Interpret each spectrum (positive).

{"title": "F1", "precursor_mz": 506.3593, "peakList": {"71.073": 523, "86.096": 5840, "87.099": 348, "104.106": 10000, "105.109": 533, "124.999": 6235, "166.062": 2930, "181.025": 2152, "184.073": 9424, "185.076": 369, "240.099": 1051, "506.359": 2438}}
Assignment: A weak lead: LPC O-18:2, C26H52NO6P, [M+H]+. tR 12.4 min.
Annotated peaks: 86.096: C5H12N+ | 104.106: C5H14NO+ | 124.999: C2H6O4P+ | 166.062: C5H13NO3P+ | 181.025: C5H10O5P+ | 184.073: C5H15NO4P+ | 240.099: C8H19NO5P+ | 506.359: C26H53NO6P+ precursor

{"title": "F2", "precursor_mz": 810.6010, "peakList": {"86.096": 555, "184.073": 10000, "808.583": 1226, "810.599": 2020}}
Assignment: Ion C46H85NO8P+, likely [M+H]+ of C46H84NO8P; structure open. Likely class: Glycerophospholipids. A better scan would help confirm this. tR 21.5 min.
Annotated peaks: 86.096: C5H12N+ | 184.073: C5H15NO4P+ | 810.599: C46H85NO8P+ precursor

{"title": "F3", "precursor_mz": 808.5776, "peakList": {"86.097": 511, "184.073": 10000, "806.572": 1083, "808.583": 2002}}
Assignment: Ion C46H83NO8P+, likely [M+H]+ of C46H82NO8P; structure open. tR 22.6 min.
Annotated peaks: 86.097: C5H12N+ | 184.073: C5H15NO4P+ | 808.583: C46H83NO8P+ precursor

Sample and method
Sample origin: Mus musculus
MS platform: impact II
Preparation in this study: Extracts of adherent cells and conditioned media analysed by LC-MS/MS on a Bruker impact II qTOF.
Time: 24 h post exposure
Material: conditioned medium
Strain: LA-4
Treatment: exposed to B. thailandensis
Data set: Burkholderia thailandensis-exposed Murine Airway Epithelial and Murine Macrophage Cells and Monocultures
